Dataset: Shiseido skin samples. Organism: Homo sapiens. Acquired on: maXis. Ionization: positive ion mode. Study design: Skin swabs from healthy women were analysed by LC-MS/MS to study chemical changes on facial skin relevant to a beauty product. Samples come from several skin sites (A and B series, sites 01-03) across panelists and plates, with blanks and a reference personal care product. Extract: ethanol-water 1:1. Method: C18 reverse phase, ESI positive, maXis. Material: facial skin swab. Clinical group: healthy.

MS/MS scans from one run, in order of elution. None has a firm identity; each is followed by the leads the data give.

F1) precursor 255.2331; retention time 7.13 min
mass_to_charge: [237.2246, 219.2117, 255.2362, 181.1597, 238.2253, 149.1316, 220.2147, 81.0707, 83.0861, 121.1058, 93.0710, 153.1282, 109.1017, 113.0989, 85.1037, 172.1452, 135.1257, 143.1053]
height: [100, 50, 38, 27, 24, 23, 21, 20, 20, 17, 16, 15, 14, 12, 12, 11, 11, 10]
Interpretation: Ion formula C16H31O2+; adduct and structure open.

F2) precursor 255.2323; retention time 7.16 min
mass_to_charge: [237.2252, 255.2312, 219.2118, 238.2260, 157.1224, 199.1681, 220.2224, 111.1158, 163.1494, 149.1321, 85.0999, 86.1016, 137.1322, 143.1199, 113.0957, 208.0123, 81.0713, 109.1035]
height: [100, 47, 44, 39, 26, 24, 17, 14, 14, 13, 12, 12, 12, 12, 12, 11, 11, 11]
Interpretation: C16H31O2+; most likely C16H30O2 as [M+H]+. No structure assigned.

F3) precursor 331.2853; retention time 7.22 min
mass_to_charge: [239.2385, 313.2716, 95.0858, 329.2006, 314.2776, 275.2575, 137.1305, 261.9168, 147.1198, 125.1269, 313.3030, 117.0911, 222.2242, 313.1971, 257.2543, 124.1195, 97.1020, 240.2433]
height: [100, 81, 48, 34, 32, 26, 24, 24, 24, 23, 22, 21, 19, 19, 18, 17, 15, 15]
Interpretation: C19H39O4+; most likely C19H38O4 as [M+H]+. No structure assigned.

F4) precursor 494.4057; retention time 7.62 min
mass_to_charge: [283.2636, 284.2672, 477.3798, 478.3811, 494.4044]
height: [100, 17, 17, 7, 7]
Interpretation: Ion formula C26H56NO7+; adduct and structure open. Some main peaks are unassigned, so the spectrum may be mixed.

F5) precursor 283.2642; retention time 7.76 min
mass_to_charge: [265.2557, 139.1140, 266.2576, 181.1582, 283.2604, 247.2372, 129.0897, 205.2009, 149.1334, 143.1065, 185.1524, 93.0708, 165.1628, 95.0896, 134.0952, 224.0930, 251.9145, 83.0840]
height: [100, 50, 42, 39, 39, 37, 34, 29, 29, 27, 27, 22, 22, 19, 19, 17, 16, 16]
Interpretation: C18H35O2+; most likely C18H34O2 as [M+H]+. No structure assigned. Estimated probability 0.86.

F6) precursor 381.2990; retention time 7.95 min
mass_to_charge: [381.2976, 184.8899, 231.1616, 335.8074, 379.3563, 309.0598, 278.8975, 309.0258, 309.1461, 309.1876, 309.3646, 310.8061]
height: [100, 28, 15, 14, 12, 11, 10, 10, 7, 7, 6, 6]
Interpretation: Best ion formula, uncertain: C21H42NaO4+. Another ion of the same compound would help confirm this.

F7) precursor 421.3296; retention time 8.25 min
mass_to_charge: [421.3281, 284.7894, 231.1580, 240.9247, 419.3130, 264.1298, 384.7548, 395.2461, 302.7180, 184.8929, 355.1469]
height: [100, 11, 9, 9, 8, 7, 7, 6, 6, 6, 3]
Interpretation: Best ion formula, uncertain: C24H46NaO4+. Another ion of the same compound would help confirm this.

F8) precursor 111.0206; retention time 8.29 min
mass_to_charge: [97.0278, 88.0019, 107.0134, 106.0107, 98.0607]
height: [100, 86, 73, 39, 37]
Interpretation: Best ion formula, uncertain: C2H8O3P+.

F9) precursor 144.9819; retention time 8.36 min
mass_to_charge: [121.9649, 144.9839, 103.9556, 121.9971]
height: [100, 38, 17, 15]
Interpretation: Best ion formula, uncertain: C2H7ClO3P+. Some main peaks are unassigned, so the spectrum may be mixed.

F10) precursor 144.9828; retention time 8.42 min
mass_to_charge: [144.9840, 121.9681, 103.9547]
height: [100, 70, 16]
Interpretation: Ion formula C5H2N2NaS+; adduct and structure open. This scan alone may not settle the call.

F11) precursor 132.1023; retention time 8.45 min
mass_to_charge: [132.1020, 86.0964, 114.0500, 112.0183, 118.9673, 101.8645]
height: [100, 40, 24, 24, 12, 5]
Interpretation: C6H14NO2+; most likely C6H13NO2 as [M+H]+. No structure assigned.

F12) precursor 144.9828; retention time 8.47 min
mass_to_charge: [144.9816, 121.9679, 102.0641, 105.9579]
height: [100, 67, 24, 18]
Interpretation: Best ion formula, uncertain: C5H2N2NaS+. This scan alone may not settle the call. Some main peaks are unassigned, so the spectrum may be mixed.

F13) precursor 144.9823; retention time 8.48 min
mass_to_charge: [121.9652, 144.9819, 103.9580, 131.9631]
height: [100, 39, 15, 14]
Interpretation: Likely inorganic or metal-containing ion. Estimated probability 0.80.

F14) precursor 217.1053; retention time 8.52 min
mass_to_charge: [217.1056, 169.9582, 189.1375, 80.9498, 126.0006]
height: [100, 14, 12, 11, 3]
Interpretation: Likely inorganic or metal-containing ion. This scan alone may not settle the call. Estimated probability 0.78.

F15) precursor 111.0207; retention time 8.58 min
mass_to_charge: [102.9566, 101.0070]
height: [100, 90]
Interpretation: Best ion formula, uncertain: C2H8O3P+. This scan alone may not settle the call.

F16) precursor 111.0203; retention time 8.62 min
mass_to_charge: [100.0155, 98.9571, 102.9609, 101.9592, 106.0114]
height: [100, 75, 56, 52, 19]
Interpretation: Best ion formula, uncertain: C2H8O3P+.

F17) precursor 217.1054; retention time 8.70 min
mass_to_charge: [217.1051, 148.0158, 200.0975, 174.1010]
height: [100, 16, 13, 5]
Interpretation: Likely inorganic or metal-containing ion. This scan alone may not settle the call. Estimated probability 0.77.

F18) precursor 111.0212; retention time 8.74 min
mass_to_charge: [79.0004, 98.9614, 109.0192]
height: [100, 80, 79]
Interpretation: Best ion formula, uncertain: C2H8O3P+. This scan alone may not settle the call.

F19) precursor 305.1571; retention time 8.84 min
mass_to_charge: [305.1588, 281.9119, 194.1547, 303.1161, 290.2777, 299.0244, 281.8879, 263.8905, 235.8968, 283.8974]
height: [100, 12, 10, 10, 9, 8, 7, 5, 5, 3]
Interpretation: Best ion formula, uncertain: C12H26NaO7+. Another ion of the same compound would help confirm this.

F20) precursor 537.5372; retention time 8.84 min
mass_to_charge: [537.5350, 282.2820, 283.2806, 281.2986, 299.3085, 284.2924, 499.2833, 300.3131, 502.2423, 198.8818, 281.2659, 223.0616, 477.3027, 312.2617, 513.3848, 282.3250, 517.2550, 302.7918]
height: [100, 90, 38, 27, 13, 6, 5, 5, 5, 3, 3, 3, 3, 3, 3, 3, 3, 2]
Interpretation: Tentatively N-[2-(hexadecanoylamino)ethyl]hexadecanamide, CCCCCCCCCCCCCCCC(=O)NCCNC(=O)CCCCCCCCCCCCCCC or a related isomer (C34H68N2O2, [M+H]+). This scan alone may not settle the call. Estimated probability 0.56.
Structure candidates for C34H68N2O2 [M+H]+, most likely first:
  N-[2-(hexadecanoylamino)ethyl]hexadecanamide, CCCCCCCCCCCCCCCC(=O)NCCNC(=O)CCCCCCCCCCCCCCC: 0.56
  2-hexyl-N-[2-(2-hexyldecanoylamino)ethyl]decanamide, CCCCCCCCC(CCCCCC)C(=O)NCCNC(=O)C(CCCCCC)CCCCCCCC: 0.03
  other: 0.41

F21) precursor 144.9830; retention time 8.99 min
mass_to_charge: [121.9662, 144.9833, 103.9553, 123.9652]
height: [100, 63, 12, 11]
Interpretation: Best ion formula, uncertain: C5H2N2NaS+. This scan alone may not settle the call. Some main peaks are unassigned, so the spectrum may be mixed.

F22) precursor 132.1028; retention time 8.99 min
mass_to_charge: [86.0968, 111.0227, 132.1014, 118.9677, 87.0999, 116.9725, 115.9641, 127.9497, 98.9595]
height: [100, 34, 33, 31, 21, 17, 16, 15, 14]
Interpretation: Ion formula C6H14NO2+; adduct and structure open. This scan alone may not settle the call.

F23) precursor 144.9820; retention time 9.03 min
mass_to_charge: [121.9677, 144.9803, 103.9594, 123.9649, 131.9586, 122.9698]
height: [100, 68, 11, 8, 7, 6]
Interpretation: Likely inorganic or metal-containing ion. Estimated probability 0.80.

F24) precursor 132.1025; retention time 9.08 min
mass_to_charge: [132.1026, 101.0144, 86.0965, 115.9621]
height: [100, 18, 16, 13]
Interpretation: C6H14NO2+; most likely C6H13NO2 as [M+H]+. No structure assigned.

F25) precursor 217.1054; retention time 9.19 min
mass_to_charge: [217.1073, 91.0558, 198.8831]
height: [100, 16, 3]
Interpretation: Likely inorganic or metal-containing ion. This scan alone may not settle the call. Estimated probability 0.77.
